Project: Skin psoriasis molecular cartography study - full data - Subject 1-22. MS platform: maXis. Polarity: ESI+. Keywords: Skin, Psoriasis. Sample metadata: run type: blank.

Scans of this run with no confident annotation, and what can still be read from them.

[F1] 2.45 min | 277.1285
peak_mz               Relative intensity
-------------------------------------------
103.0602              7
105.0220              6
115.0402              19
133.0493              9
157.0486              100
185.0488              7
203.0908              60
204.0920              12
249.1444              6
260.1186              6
Tentatively Triethyl citrate, CCOC(=O)CC(O)(CC(=O)OCC)C(=O)OCC (C12H20O7, [M+H]+). This scan alone may not settle the call.
Ranked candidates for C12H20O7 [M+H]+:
  53% Triethyl citrate, CCOC(=O)CC(O)(CC(=O)OCC)C(=O)OCC
  47% other

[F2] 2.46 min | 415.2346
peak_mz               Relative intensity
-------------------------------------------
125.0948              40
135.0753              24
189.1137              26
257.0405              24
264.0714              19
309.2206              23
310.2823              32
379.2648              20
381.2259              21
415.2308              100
Ion formula probably C21H35O8+. Another ion of the same compound would help confirm this. Some main peaks are unassigned, so the spectrum may be mixed.

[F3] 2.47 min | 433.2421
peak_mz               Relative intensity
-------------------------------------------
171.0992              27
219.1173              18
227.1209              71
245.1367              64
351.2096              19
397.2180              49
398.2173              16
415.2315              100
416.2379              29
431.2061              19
Composition C21H37O9+; not identified further. This scan alone may not settle the call.

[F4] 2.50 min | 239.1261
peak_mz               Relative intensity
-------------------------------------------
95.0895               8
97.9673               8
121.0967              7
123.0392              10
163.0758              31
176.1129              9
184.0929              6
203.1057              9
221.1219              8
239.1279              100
Ion formula probably C13H19O4+. This scan alone may not settle the call.

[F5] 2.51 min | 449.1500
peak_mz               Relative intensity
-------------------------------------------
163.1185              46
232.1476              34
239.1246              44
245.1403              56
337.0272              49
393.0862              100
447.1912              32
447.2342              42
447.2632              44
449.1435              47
Neutral losses: C4H8 to 393.0862.

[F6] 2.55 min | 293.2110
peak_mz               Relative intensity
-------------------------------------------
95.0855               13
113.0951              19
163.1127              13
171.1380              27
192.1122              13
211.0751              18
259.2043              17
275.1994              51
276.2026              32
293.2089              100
Peaks explained: 275.1994 C18H27O2+, 171.1380 C10H19O2+, 163.1127 C11H15O+, 113.0951 C7H13O+, 95.0855 C7H11+. C18H29O3+; most likely C18H28O3 as [M+H]+. No structure assigned.

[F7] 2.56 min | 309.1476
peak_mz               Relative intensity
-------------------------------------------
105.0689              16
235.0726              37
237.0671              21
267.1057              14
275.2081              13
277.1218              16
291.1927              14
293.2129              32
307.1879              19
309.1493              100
Neutral losses: CH4O to 277.1218.

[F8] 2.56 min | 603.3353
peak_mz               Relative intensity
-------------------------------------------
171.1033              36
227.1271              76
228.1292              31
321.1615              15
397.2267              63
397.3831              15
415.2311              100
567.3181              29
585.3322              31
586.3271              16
Ion formula probably C30H51O12+. This scan alone may not settle the call.
